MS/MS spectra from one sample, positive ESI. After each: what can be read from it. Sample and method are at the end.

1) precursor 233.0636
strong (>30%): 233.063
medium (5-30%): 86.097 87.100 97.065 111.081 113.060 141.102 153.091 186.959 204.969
No confident match or formula. Eluted at 0.7 min.

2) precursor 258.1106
strong (>30%): 104.107
medium (5-30%): 86.097 102.128 103.131 125.000 184.074 198.112 217.069 258.110
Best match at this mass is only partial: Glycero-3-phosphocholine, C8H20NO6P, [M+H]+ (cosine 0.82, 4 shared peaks). Formula candidates: C8H21NO6P+ (score 0.47, explains 54%); C10H21KNO4+ (score 0.17, explains 65%); C13H17NNaO3+ (score 0.08, explains 65%). By mass alone: 104.107 C5H14NO+, 102.128 C6H16N+, 86.097 C5H12N+. Eluted at 0.6 min.

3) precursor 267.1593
strong (>30%): 99.044 [C5H7O2+] 121.101 149.096 189.127 [C13H17O+] 191.107 [C12H15O2+] 209.117 [C12H17O3+] 220.981 231.138 [C15H19O2+] 249.148 [C15H21O3+] 267.158 [C15H23O4+ (precursor)]
Likely formula C15H22O4 ([M+H]+, ion C15H23O4+). Estimated probability 0.79. Eluted at 0.5 min.

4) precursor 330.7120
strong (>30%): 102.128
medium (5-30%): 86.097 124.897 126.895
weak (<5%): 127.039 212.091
By mass alone: 102.128 C6H16N+, 86.097 C5H12N+. Eluted at 0.7 min.

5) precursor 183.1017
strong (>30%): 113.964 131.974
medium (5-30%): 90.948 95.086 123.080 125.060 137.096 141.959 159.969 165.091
Likely inorganic or metal-containing ion. Estimated probability 0.80. Eluted at 0.5 min.

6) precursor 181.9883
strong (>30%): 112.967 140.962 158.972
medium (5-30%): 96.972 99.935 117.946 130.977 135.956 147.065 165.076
Likely inorganic or metal-containing ion. Estimated probability 0.80. Eluted at 0.6 min.

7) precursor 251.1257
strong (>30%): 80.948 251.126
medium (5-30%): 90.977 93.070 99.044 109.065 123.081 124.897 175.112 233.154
Tentative composition C12H20NaO4+. This spectrum alone may not be enough to confirm it. Much of the strong signal is not assigned to this ion. Eluted at 0.6 min.

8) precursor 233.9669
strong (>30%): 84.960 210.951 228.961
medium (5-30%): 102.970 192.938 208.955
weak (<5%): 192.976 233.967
Likely inorganic or metal-containing ion. Estimated probability 0.80. Eluted at 0.6 min.

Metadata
Source given for the study: environmental samples
Acquired on: Q Exactive
Preparation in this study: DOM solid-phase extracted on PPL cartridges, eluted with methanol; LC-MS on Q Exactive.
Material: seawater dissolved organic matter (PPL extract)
Setting: water depth 12 m
Extract: PPL solid-phase extraction, methanol
Project: DOM - Patagonia Fjord
Keywords: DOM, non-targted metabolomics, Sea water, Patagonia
